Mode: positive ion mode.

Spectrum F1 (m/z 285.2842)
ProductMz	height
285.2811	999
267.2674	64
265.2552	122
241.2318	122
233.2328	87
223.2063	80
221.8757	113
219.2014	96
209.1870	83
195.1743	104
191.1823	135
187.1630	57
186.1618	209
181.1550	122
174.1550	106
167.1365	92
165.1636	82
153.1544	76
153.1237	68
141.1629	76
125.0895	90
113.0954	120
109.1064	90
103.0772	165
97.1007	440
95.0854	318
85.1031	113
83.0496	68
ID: Formula: undetermined. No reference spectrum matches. Observed at 7.9 min.

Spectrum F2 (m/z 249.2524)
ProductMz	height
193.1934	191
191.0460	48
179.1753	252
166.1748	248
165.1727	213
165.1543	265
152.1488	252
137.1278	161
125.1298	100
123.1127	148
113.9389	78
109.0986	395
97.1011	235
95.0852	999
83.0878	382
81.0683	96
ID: Mass differences fit C4H8 to 193.1934. Formula: undetermined. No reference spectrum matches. Observed at 8.0 min.

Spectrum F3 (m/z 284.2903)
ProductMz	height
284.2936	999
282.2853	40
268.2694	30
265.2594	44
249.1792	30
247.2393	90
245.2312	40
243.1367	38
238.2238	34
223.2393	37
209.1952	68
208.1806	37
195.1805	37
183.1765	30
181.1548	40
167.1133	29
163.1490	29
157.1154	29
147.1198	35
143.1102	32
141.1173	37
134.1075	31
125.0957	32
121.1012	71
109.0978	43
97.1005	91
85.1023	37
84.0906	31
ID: Formula: undetermined. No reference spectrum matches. Observed at 7.7 min.

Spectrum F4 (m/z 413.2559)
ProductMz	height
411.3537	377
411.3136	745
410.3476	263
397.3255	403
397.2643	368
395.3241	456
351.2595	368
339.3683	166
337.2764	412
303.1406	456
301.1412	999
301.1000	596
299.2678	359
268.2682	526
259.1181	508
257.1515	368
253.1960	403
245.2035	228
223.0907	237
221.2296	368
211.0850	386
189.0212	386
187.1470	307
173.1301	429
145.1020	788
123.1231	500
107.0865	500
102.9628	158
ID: Fragments with one fitting formula: 145.1020 C11H13+, 107.0865 C8H11+. Formula: undetermined. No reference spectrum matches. Observed at 8.3 min.

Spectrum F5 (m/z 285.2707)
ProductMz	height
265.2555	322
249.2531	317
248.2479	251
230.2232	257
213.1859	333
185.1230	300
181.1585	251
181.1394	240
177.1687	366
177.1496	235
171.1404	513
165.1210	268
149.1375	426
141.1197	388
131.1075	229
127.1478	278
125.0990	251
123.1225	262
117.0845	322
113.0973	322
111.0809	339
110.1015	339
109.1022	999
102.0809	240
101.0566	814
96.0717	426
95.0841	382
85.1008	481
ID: Mass differences fit 2 H2O to 249.2531. Fragments with one fitting formula: 85.1008 C6H13+. Formula: undetermined. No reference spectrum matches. Observed at 7.8 min.

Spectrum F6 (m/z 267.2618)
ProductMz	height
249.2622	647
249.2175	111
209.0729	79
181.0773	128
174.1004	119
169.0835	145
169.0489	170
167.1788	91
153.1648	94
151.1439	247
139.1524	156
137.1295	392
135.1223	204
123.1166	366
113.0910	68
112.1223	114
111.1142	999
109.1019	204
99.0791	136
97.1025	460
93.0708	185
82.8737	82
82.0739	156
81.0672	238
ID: Formula: undetermined. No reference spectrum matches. Observed at 8.0 min.

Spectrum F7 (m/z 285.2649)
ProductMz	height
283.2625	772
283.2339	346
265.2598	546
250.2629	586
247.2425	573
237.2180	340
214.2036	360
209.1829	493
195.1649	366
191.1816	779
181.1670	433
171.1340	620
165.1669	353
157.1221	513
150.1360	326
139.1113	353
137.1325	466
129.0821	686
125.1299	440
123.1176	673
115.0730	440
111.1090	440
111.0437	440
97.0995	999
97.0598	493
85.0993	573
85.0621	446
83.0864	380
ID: Mass differences fit HF to 265.2598. Fragments with one fitting formula: 83.0864 C6H11+. Formula: undetermined. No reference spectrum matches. Observed at 7.8 min.

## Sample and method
Species: Mus musculus
Mass spectrometer: maXis
Preparation in this study: Mouse samples and SA113 culture extracts (EtOAc/CHCl3 or MeOH) analysed by LC-MS on a maXis qTOF instrument.
Run details: group: G2
Dataset: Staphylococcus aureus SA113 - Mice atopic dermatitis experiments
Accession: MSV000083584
